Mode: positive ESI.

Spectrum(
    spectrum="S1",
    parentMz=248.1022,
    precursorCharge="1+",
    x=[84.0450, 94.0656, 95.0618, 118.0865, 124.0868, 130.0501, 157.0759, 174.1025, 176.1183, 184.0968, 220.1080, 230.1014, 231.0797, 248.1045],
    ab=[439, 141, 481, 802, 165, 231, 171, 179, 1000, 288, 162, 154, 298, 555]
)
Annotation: Losses from the precursor: CO to 220.1080, C2H2O3 to 174.1025. Fragments with one fitting formula: 174.1025 C10H12N3+, 157.0759 C10H9N2+, 130.0501 C5H8NO3+, 124.0868 C6H10N3+, 118.0865 C5H12NO2+, 94.0656 C6H8N+, 84.0450 C4H6NO+. RT = 34 s

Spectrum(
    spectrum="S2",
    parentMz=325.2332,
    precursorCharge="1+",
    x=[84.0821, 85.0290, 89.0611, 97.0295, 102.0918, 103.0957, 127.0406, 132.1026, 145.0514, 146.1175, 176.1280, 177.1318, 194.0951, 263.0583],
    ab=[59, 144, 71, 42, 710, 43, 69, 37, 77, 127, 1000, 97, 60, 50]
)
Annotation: Fragments with one fitting formula: 102.0918 C5H12NO+, 85.0290 C4H5O2+. Formula candidates: C14H33N2O6+, score 0.13. RT = 41 s

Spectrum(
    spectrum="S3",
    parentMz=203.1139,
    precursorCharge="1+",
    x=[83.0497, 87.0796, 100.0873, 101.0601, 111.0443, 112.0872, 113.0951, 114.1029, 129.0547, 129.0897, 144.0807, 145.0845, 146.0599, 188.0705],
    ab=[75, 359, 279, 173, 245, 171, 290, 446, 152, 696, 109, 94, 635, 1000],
    ion=["C5H7O+ (C2H8N4O2 lost)", "", "C4H10N3+ (C3H5NO3 lost)", "C5H9O2+ (C2H6N4O lost)", "", "C5H10N3+ (C2H5NO3 lost)", "", "C5H12N3+ (C2H3NO3 lost)", "", "", "", "", "", ""]
)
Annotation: Ion formula C7H15N4O3+; adduct and structure open. RT = 71 s

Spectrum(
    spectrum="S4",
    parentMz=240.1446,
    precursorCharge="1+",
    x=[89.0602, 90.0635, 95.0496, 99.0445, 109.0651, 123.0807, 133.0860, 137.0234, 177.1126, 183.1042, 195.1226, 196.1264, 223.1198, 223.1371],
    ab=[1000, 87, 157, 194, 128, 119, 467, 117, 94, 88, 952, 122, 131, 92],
    ion=["C4H9O2+ (C5H13NO4 lost)", "", "C6H7O+ (C3H15NO5 lost)", "C5H7O2+ (C4H15NO4 lost)", "C7H9O+ (C2H13NO5 lost)", "C8H11O+ (CH11NO5 lost)", "C6H13O3+ (C3H9NO3 lost)", "", "C8H17O4+ (CH5NO2 lost)", "", "C8H19O5+ (CH3NO lost)", "", "", ""]
)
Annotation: Best ion formula, uncertain: C9H22NO6+. This ion alone may not settle the call. RT = 80 s

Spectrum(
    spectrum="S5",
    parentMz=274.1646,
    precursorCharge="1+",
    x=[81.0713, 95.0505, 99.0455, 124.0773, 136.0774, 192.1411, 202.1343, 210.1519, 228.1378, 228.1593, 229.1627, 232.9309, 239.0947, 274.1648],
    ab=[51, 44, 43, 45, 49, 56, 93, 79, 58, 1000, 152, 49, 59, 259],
    ion=["", "", "", "", "", "", "", "", "", "C12H22NO3+ (CH2O2 lost)", "", "", "", "precursor"]
)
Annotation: Likely formula C13H23NO5 ([M+H]+, ion C13H24NO5+). A better scan would help confirm this. RT = 82 s

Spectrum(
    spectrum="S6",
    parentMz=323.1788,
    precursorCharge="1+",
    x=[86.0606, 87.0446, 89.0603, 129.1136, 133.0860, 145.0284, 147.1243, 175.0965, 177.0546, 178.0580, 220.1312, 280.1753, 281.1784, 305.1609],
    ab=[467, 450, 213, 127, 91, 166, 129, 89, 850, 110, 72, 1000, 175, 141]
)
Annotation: Fragments with one fitting formula: 147.1243 C5H15N4O+, 129.1136 C5H13N4+, 89.0603 C4H9O2+, 87.0446 C4H7O2+, 86.0606 C4H8NO+. RT = 83 s

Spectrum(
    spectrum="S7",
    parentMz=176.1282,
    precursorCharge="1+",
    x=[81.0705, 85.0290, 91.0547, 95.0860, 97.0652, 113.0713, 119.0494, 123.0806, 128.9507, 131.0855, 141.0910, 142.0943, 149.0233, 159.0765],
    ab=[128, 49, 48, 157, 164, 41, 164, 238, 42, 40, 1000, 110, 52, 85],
    ion=["C6H9+ (C2H9NO3 lost)", "C4H5O2+ (C4H13NO lost)", "C7H7+ (CH11NO3 lost)", "C7H11+ (CH7NO3 lost)", "C6H9O+ (C2H9NO2 lost)", "", "", "C8H11O+ (2 H2O + NH3 lost)", "", "", "C8H13O2+ (H2O + NH3 lost)", "", "", ""]
)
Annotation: Likely formula C8H14O3 ([M+NH4]+, ion C8H18NO3+). RT = 91 s

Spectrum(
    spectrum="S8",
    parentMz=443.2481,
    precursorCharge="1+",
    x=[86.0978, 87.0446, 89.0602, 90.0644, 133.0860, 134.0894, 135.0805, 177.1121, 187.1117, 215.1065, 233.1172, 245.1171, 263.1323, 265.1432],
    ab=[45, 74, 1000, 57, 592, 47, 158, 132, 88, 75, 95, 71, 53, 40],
    ion=["", "C4H7O2+", "C4H9O2+", "", "C6H13O3+", "", "C9H11O+", "C8H17O4+", "C13H15O+", "C14H15O2+", "C14H17O3+", "", "", ""]
)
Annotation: Likely formula C19H38O11 ([M+H]+, ion C19H39O11+). RT = 148 s.
Possible structures for C19H38O11 [M+H]+ (probability): 0.18 O=C(O)CCOCCOCCOCCOCCOCCOCCOCCOCCO; 0.06 COC(=O)COCCOCCOCCOCCOCCOCCOCCOCCO; 0.76 none of these

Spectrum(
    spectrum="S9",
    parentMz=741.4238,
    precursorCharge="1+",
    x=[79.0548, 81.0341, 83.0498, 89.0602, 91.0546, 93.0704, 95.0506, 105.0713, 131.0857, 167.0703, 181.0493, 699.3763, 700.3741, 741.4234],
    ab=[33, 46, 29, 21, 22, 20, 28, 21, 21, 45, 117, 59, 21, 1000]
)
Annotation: Losses from the precursor: C3H6 to 699.3763. Fragments with one fitting formula: 131.0857 C10H11+, 93.0704 C7H9+, 91.0546 C7H7+, 89.0602 C4H9O2+, 83.0498 C5H7O+, 81.0341 C5H5O+, 79.0548 C6H7+. RT = 193 s

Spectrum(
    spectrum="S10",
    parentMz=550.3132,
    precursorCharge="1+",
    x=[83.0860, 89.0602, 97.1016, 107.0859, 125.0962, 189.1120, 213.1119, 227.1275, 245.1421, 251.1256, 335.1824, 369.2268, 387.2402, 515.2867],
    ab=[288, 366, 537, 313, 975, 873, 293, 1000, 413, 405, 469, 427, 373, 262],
    ion=["C6H11+", "C4H9O2+", "C7H13+", "C8H11+", "C8H13O+", "C9H17O4+", "C11H17O4+", "C12H19O4+", "C15H19NO2+•", "", "", "C20H33O6+ (C6H16NO3P lost)", "", ""]
)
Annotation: Best ion formula, uncertain: C26H49NO9P+. This spectrum alone may not be enough to confirm it. RT = 259 s

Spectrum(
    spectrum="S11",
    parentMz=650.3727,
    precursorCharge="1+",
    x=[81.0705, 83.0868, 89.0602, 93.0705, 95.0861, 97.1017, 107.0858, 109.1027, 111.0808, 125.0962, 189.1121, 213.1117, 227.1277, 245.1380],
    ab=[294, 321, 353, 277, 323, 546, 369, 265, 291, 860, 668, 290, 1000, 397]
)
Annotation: Fragments with one fitting formula: 125.0962 C8H13O+, 111.0808 C7H11O+, 107.0858 C8H11+, 97.1017 C7H13+, 95.0861 C7H11+, 93.0705 C7H9+, 89.0602 C4H9O2+, 81.0705 C6H9+. Formula candidates: C31H56NO13+, score 0.18. RT = 268 s

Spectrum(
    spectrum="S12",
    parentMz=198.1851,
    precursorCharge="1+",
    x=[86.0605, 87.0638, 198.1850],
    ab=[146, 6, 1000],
    ion=["C4H8NO+ (C8H16 lost)", "", "precursor"]
)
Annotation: Likely formula C12H23NO ([M+H]+, ion C12H24NO+). RT = 293 s

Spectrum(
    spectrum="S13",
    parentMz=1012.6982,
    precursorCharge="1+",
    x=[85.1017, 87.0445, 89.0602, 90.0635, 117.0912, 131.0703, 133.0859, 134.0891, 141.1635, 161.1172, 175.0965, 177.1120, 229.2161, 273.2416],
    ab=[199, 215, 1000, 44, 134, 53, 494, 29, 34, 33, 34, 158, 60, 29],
    ion=["C6H13+", "C4H7O2+", "C4H9O2+", "", "C6H13O2+", "C6H11O3+", "C6H13O3+", "", "", "", "", "C8H17O4+", "C14H29O2+", ""]
)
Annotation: Likely formula C48H98O20 ([M+NH4]+, ion C48H102NO20+). RT = 309 s.
Possible structures for C48H98O20 [M+NH4]+ (probability): 0.46 CCCCCCCCCCOCCOCCOCCOCCOCCOCCOCCOCCOCCOCCOCCOCCOCCOCCOCCOCCOCCOCCOCCO; 0.54 none of these

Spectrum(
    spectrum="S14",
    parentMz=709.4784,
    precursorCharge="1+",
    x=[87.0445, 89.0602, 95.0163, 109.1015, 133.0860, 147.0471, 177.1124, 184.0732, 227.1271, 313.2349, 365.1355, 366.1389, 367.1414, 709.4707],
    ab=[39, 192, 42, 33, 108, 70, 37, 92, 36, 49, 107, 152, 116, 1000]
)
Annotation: Fragments with one fitting formula: 133.0860 C6H13O3+, 109.1015 C8H13+, 89.0602 C4H9O2+, 87.0445 C4H7O2+. RT = 319 s

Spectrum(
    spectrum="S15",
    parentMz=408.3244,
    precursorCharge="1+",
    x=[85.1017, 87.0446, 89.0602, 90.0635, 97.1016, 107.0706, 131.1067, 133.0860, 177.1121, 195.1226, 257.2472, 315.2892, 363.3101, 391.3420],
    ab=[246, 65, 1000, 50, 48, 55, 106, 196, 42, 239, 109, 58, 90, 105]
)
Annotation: Fragments with one fitting formula: 133.0860 C6H13O3+, 131.1067 C7H15O2+, 107.0706 C4H11O3+, 89.0602 C4H9O2+, 87.0446 C4H7O2+, 85.1017 C6H13+. RT = 344 s

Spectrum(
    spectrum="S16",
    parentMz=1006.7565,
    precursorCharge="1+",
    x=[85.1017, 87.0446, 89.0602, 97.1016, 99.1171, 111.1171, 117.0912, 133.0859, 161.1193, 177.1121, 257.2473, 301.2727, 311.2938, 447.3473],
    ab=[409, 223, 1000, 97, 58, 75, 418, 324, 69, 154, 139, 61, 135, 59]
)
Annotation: Fragments with one fitting formula: 133.0859 C6H13O3+, 117.0912 C6H13O2+, 111.1171 C8H15+, 99.1171 C7H15+, 97.1016 C7H13+, 89.0602 C4H9O2+, 87.0446 C4H7O2+, 85.1017 C6H13+. RT = 360 s

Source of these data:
Listed for the study as a whole: Homo sapiens, environmental samples
Acquired on: Orbitrap (Q-Exactive)
Study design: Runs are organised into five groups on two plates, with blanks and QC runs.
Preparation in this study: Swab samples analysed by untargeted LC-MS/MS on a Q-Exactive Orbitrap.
Material: swab
Accession: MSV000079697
